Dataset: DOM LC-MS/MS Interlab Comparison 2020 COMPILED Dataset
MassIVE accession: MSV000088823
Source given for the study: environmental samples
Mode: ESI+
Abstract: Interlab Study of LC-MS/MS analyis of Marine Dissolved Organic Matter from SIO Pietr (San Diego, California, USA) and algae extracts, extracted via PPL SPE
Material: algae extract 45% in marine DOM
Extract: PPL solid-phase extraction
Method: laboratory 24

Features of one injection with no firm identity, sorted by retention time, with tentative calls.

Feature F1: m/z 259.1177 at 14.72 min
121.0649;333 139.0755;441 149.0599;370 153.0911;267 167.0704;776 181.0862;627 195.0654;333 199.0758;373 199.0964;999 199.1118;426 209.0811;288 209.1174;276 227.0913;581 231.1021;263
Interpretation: Ion C12H19O6+, likely [M+H]+ of C12H18O6; structure open. Estimated probability 0.83.
Peak assignments: 227.0913 = C11H15O5+ loss of CH4O; 209.0811 = C11H13O4+ loss of CH6O2; 199.0964 = C10H15O4+ loss of C2H4O2; 195.0654 = C10H11O4+ loss of C2H8O2; 181.0862 = C10H13O3+ loss of C2H6O3; 167.0704 = C9H11O3+ loss of C3H8O3; 153.0911 = C9H13O2+ loss of C3H6O4; 149.0599 = C9H9O2+ loss of C3H10O4; 139.0755 = C8H11O2+ loss of C4H8O4; 121.0649 = C8H9O+ loss of C4H10O5

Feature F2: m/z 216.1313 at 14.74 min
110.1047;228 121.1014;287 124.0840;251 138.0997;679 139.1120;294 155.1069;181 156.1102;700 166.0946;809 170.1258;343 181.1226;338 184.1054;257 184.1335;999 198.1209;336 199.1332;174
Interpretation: The ion is C11H19O4+. The selected precursor is its M+1 isotope peak.

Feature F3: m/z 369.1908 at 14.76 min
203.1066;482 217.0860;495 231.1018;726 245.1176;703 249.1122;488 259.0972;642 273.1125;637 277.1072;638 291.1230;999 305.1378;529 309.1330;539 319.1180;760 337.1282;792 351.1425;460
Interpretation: Ion C19H29O7+, likely [M+H]+ of C19H28O7; structure open. Estimated probability 0.89.
Peak assignments: 309.1330 = C16H21O6+ loss of C3H8O; 305.1378 = C17H21O5+ loss of C2H8O2; 291.1230 = C16H19O5+ loss of C3H10O2; 273.1125 = C16H17O4+ loss of C3H12O3; 249.1122 = C14H17O4+ loss of C5H12O3; 203.1066 = C13H15O2+ loss of C6H14O5

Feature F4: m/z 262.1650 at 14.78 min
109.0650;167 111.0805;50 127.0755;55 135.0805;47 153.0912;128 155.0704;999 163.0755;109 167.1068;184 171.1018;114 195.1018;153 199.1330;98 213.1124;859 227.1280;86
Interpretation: Ion C12H24NO5+, likely [M+NH4]+ of C12H20O5; structure open. Estimated probability 0.97.
Peak assignments: 227.1280 = C12H19O4+ loss of H2O + NH3; 213.1124 = C11H17O4+ loss of CH7NO; 199.1330 = C11H19O3+ loss of CH5NO2; 195.1018 = C11H15O3+ loss of CH9NO2; 171.1018 = C9H15O3+ loss of C3H9NO2; 167.1068 = C10H15O2+ loss of C2H9NO3; 163.0755 = C10H11O2+ loss of C2H13NO3; 153.0912 = C9H13O2+ loss of C3H11NO3; 135.0805 = C9H11O+ loss of C3H13NO4; 127.0755 = C7H11O2+ loss of C5H13NO3; 111.0805 = C7H11O+ loss of C5H13NO4; 109.0650 = C7H9O+ loss of C5H15NO4

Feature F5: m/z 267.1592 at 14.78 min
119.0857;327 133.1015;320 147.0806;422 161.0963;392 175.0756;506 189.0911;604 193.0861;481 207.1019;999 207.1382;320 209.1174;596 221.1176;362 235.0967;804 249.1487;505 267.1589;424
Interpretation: Ion C15H23O4+, likely [M+H]+ of C15H22O4; structure open. Estimated probability 0.85.
Possible structures for C15H22O4 [M+H]+ (probability): 11% CC1=COC2OC3(C)CCC4C(C)CCC1C24OO3; 89% not listed
Peak assignments: 267.1589 = precursor; 249.1487 = C15H21O3+ loss of H2O; 221.1176 = C13H17O3+ loss of C2H6O; 209.1174 = C12H17O3+ loss of C3H6O; 207.1382 = C13H19O2+ loss of C2H4O2; 207.1019 = C12H15O3+ loss of C3H8O; 193.0861 = C11H13O3+ loss of C4H10O; 189.0911 = C12H13O2+ loss of C3H10O2; 161.0963 = C11H13O+ loss of C4H10O3; 147.0806 = C10H11O+ loss of C5H12O3; 133.1015 = C10H13+ loss of C5H10O4; 119.0857 = C9H11+ loss of C6H12O4

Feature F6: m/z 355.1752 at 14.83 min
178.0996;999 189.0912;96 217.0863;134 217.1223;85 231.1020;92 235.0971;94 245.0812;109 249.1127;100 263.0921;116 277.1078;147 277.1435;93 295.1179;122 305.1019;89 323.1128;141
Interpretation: Ion C18H27O7+, likely [M+H]+ of C18H26O7; structure open. Estimated probability 0.86.
Peak assignments: 295.1179 = C15H19O6+ loss of C3H8O; 277.1435 = C16H21O4+ loss of C2H6O3; 277.1078 = C15H17O5+ loss of C3H10O2; 249.1127 = C14H17O4+ loss of C4H10O3; 235.0971 = C13H15O4+ loss of C5H12O3; 217.1223 = C14H17O2+ loss of C4H10O5; 189.0912 = C12H13O2+ loss of C6H14O5; 178.0996 = C11H14O2+•

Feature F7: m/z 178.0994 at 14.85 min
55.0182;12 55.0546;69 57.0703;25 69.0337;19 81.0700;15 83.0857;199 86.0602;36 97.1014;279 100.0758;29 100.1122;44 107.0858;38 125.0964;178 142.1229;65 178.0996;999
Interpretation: [M+H]+ of C8H16ClNO; best candidate, uncertain: 8-chlorooctanamide, NC(=O)CCCCCCCCl. Likely class: Fatty Acyls. Estimated probability 0.63.
Possible structures for C8H16ClNO [M+H]+ (probability): 63% 8-chlorooctanamide, NC(=O)CCCCCCCCl; 37% not listed
Peak assignments: 178.0996 = precursor; 142.1229 = C8H16NO+ loss of HCl; 100.1122 = C6H14N+ loss of C2H3ClO; 100.0758 = C5H10NO+ loss of C3H7Cl; 97.1014 = C7H13+ loss of CH4ClNO; 86.0602 = C4H8NO+ loss of C4H9Cl; 83.0857 = C6H11+ loss of C2H6ClNO; 81.0700 = C6H9+ loss of C2H8ClNO; 69.0337 = C4H5O+ loss of C4H12ClN; 57.0703 = C4H9+ loss of C4H8ClNO; 55.0546 = C4H7+ loss of C4H10ClNO; 55.0182 = C3H3O+ loss of C5H14ClN

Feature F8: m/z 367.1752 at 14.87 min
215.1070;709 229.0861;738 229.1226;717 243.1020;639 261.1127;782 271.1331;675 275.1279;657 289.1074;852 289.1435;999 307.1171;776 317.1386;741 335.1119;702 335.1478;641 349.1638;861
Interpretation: Ion C19H27O7+, likely [M+H]+ of C19H26O7; structure open. Estimated probability 0.86.
Peak assignments: 317.1386 = C18H21O5+ loss of CH6O2; 307.1171 = C16H19O6+ loss of C3H8O; 289.1435 = C17H21O4+ loss of C2H6O3; 289.1074 = C16H17O5+ loss of C3H10O2; 275.1279 = C16H19O4+ loss of C3H8O3; 271.1331 = C17H19O3+ loss of C2H8O4; 261.1127 = C15H17O4+ loss of C4H10O3; 229.1226 = C15H17O2+ loss of C4H10O5; 215.1070 = C14H15O2+ loss of C5H12O5
